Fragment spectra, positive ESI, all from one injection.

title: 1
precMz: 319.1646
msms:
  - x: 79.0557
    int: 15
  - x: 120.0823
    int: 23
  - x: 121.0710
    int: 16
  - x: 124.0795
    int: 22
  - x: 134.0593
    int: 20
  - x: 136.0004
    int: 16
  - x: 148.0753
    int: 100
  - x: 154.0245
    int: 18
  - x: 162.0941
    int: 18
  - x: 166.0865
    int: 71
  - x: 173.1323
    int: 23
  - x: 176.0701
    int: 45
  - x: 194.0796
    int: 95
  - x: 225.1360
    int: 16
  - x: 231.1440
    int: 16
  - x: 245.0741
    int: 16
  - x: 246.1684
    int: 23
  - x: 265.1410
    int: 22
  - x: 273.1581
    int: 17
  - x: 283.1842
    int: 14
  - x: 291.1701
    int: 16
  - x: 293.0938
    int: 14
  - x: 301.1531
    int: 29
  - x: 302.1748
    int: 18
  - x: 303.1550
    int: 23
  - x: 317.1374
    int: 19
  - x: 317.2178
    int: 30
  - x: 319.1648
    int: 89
Ion C17H23N2O4+, likely [M+H]+ of C17H22N2O4; structure open. Estimated probability 0.83. RT 3.8 min.
Fragment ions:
  134.0593 C8H8NO+
  148.0753 C9H10NO+
  166.0865 C9H12NO2+
  173.1323 C13H17+
  176.0701 C10H10NO2+
  194.0796 C10H12NO3+
  265.1410 C15H21O4+ (C2H2N2 lost)
  273.1581 C16H21N2O2+ (CH2O2 lost)
  291.1701 C16H23N2O3+ (CO lost)
  301.1531 C17H21N2O3+ (H2O lost)
  319.1648 C17H23N2O4+ precursor

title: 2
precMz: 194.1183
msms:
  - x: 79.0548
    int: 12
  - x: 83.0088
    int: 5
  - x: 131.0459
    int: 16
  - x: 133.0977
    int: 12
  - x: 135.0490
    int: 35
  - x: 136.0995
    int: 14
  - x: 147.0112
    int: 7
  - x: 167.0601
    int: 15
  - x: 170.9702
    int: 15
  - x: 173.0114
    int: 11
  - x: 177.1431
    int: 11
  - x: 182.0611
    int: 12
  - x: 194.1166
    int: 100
Ion formula probably C11H16NO2+. A better scan would help confirm this. Much of the strong signal is not assigned to this ion. RT 3.7 min.

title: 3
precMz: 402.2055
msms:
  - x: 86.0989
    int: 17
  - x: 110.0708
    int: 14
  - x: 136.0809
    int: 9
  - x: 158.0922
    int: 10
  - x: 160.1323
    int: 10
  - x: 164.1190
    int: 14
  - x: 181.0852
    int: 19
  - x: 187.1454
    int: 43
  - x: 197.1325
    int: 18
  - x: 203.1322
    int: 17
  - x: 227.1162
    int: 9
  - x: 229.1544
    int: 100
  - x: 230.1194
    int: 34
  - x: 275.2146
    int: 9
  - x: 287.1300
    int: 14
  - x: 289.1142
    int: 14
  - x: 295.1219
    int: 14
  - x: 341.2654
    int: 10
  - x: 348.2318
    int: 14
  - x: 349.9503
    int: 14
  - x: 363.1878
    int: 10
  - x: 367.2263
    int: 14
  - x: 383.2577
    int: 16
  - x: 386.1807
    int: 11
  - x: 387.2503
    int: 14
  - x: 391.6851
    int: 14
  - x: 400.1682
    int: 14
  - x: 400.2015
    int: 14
Ion C18H32N3O5S+, likely [M+H]+ of C18H31N3O5S; structure open. A better scan would help confirm this. Estimated probability 0.72. RT 3.7 min.
Fragment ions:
  110.0708 C5H8N3+
  158.0922 C6H12N3O2+
  160.1323 C8H18NO2+
  181.0852 C10H13O3+
  197.1325 C15H17+
  229.1544 C11H21N2O3+
  230.1194 C11H20NO2S+
  287.1300 C14H23O4S+

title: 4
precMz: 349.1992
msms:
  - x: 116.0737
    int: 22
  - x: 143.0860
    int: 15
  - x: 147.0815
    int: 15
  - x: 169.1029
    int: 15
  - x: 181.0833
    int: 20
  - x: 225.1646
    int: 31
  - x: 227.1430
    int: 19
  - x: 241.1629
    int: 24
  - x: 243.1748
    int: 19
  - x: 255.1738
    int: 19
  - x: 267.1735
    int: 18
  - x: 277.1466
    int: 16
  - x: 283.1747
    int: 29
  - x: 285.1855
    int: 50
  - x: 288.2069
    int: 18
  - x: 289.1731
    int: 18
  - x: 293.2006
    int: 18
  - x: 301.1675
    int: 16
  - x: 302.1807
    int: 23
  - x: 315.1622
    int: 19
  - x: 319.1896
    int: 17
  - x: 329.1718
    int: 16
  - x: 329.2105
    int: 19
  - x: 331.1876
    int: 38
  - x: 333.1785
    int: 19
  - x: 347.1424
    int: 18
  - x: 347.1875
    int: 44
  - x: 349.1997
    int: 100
The ion is C20H29O5+. RT 3.8 min.

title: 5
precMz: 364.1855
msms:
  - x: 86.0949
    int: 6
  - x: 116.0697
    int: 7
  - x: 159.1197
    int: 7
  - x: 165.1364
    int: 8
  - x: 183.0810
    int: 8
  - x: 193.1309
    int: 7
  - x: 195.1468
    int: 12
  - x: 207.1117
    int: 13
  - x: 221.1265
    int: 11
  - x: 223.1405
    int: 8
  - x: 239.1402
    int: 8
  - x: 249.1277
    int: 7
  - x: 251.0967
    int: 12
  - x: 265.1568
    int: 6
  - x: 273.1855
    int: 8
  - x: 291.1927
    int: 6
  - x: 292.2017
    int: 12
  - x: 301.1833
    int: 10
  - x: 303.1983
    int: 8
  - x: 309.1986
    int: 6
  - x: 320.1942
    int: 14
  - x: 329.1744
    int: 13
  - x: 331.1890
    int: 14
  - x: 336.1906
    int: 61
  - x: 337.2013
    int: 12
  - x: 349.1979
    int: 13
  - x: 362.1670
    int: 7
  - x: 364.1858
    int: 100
Ion formula probably C18H26N3O5+. A better scan would help confirm this. Estimated probability 0.85. RT 3.7 min.
Fragment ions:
  86.0949 C5H12N+
  116.0697 C5H10NO2+
  183.0810 C13H11O+
  207.1117 C11H15N2O2+
  221.1265 C12H17N2O2+
  292.2017 C16H26N3O2+ (C2O3 lost)
  320.1942 C17H26N3O3+ (CO2 lost)
  336.1906 C17H26N3O4+ (CO lost)
  364.1858 C18H26N3O5+ precursor

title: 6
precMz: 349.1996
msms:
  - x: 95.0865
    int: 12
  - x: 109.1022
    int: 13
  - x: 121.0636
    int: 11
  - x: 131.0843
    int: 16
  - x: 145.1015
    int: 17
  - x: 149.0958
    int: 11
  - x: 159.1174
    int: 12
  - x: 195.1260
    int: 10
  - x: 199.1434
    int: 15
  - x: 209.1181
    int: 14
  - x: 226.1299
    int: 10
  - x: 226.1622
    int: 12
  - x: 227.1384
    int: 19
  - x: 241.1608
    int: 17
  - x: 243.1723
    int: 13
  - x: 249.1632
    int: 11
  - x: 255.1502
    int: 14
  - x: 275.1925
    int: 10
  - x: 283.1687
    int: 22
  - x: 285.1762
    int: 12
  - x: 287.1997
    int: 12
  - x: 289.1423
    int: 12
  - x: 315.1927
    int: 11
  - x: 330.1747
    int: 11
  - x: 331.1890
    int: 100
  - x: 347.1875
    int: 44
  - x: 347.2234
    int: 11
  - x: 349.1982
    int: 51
Ion formula probably C20H29O5+. Estimated probability 0.69. RT 3.8 min.
Chance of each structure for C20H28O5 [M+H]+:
  0.08 Effusanin A, C=C1C(=O)C23CC1CCC2C12COC3(O)C(O)C1C(C)(C)CCC2O
  0.04 CC1=CC2OC3(C)C4CC(O)C1C24CC(O)C1(O)C3C2OC2C1(C)C
  0.88 not listed
Fragment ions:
  95.0865 C7H11+
  109.1022 C8H13+
  121.0636 C8H9O+
  131.0843 C10H11+
  145.1015 C11H13+
  149.0958 C10H13O+
  159.1174 C12H15+
  209.1181 C12H17O3+
  243.1723 C17H23O+
  249.1632 C19H21+
  283.1687 C19H23O2+ (CH6O3 lost)
  287.1997 C19H27O2+ (CH2O3 lost)
  289.1423 C17H21O4+ (C3H8O lost)
  331.1890 C20H27O4+ (H2O lost)
  349.1982 C20H29O5+ precursor

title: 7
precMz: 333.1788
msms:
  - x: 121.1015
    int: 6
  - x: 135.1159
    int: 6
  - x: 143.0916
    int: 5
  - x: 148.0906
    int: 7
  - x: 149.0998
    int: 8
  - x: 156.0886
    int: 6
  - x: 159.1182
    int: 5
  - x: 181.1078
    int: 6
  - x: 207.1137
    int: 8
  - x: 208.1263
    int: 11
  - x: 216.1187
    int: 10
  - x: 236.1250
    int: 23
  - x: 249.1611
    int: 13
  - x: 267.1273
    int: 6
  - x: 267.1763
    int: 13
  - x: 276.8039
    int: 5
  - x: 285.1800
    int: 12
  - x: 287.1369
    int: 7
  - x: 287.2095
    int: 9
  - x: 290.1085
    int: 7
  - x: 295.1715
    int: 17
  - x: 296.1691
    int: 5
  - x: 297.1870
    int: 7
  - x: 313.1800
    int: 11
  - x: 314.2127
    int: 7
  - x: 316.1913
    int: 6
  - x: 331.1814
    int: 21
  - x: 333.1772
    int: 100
Ion formula probably C16H26N2NaO4+. A better scan would help confirm this. RT 3.8 min.

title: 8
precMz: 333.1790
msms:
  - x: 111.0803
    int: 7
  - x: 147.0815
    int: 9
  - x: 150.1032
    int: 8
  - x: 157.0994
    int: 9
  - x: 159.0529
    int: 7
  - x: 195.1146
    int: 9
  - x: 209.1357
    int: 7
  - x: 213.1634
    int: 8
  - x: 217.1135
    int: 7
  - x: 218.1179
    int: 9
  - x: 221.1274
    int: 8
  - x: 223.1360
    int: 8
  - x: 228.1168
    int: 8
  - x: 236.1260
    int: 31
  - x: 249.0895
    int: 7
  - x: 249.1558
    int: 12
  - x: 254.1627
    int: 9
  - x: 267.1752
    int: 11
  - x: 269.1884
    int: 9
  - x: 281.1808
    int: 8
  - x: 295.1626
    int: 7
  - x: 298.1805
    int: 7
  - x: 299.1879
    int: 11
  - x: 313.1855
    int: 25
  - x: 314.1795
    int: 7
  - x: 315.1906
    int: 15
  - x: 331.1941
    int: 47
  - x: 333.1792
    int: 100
Ion formula probably C16H26N2NaO4+. A better scan would help confirm this. RT 3.8 min.

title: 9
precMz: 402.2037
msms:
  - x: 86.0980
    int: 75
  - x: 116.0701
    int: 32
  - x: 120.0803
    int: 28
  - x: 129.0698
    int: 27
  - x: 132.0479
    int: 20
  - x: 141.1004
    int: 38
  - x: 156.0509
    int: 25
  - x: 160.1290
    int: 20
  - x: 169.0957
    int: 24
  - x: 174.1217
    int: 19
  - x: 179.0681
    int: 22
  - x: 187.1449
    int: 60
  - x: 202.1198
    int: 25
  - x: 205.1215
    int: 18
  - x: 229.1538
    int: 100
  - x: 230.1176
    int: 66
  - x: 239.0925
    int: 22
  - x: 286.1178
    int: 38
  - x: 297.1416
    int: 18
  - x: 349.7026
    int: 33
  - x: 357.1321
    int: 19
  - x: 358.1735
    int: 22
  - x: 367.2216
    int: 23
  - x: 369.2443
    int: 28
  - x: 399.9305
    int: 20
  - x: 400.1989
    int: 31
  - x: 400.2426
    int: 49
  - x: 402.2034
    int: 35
The ion is C18H32N3O5S+. A better scan would help confirm this. RT 3.8 min.

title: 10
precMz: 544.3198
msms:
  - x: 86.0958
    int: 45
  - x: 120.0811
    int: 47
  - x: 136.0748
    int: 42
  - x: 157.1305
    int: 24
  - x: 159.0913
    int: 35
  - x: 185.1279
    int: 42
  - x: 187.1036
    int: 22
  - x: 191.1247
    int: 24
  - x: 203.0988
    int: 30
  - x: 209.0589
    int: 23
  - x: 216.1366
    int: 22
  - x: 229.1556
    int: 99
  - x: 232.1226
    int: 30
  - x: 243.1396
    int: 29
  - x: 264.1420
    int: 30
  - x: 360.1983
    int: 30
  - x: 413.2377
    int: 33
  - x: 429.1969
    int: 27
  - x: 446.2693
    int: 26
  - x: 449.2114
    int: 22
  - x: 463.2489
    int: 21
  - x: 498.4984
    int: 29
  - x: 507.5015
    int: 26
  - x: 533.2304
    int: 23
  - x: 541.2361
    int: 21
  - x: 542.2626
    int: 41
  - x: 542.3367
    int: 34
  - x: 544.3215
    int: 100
Low-mass fragments fit 120.0811 C8H10N+, 86.0958 C5H12N+. Commonly read as 120.0811 (phenylalanine immonium), 86.0958 (leucine or isoleucine immonium), though other structures fit. Formula: undetermined. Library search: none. RT 3.7 min.

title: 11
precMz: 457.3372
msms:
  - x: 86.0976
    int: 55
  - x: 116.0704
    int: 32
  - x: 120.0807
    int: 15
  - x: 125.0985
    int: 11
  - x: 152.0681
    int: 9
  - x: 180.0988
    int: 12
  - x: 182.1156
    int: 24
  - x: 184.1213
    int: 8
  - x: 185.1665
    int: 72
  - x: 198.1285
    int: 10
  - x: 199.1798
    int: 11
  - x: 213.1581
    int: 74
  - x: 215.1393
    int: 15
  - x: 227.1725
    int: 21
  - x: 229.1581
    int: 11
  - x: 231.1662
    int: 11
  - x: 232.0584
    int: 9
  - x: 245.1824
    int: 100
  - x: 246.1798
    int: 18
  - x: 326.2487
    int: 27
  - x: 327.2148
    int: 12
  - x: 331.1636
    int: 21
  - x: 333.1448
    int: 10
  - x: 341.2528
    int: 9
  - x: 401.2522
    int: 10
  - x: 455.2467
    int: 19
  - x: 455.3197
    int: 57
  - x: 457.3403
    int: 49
Ion C23H45N4O5+, likely [M+H]+ of C23H44N4O5; structure open. RT 3.8 min.

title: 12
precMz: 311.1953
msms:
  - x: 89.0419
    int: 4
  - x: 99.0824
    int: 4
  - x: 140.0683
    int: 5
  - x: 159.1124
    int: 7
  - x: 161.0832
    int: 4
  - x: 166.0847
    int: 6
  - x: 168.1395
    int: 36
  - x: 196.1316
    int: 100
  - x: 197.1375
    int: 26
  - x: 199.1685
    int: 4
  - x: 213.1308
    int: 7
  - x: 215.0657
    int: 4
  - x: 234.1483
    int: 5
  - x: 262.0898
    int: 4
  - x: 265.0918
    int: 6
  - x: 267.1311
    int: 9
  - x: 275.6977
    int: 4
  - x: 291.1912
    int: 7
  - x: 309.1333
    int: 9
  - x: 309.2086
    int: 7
Ion C16H27N2O4+, likely [M+H]+ of C16H26N2O4; structure open. A better scan would help confirm this. Estimated probability 0.75. RT 3.8 min.
Fragment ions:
  159.1124 C7H15N2O2+
  166.0847 C9H12NO2+
  196.1316 C11H18NO2+
  199.1685 C12H23O2+
  234.1483 C14H20NO2+ (C2H7NO2 lost)
  267.1311 C13H19N2O4+ (C3H8 lost)

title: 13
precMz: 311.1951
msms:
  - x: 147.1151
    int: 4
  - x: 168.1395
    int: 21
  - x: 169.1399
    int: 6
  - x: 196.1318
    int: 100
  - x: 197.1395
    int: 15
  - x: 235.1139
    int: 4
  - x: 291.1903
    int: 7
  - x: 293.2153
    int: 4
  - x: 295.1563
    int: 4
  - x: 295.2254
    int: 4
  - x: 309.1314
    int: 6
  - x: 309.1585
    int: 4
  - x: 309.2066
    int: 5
Ion C16H27N2O4+, likely [M+H]+ of C16H26N2O4; structure open. A better scan would help confirm this. Estimated probability 0.75. RT 3.8 min.
Fragment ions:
  147.1151 C11H15+
  196.1318 C11H18NO2+

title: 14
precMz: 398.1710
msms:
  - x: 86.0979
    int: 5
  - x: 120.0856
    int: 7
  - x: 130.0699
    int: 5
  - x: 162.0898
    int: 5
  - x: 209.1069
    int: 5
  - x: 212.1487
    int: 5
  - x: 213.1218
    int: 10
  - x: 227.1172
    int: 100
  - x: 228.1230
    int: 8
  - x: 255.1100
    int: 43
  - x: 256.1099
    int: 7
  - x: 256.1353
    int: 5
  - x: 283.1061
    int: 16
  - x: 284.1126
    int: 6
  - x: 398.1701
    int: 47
Ion C21H24N3O5+, likely [M+H]+ of C21H23N3O5; structure open. Estimated probability 0.80. RT 3.7 min.
Chance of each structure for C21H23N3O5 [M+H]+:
  0.21 O=C(Cc1c[nH]c2ccccc12)C(=O)N1CCCC1C(=O)N1CCCC1C(=O)O (in silico)
  0.79 not listed
Fragment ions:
  162.0898 C10H12NO+
  209.1069 C14H13N2+
  213.1218 C10H17N2O3+
  227.1172 C14H15N2O+
  256.1099 C19H14N+
  283.1061 C16H15N2O3+
  398.1701 C21H24N3O5+ precursor

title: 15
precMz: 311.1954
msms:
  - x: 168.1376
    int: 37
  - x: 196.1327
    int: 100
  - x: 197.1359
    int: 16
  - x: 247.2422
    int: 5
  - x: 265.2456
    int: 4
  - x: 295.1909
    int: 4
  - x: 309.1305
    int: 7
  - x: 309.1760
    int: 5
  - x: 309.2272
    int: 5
Ion C16H27N2O4+, likely [M+H]+ of C16H26N2O4; structure open. A better scan would help confirm this. Estimated probability 0.75. RT 3.7 min.
Fragment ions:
  168.1376 C10H18NO+
  196.1327 C11H18NO2+

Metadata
Sample origin: Mus musculus
MS platform: maXis
Preparation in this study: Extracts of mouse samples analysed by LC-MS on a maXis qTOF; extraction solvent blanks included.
Model: STAM
Genotype: Pigr knockout
Dataset: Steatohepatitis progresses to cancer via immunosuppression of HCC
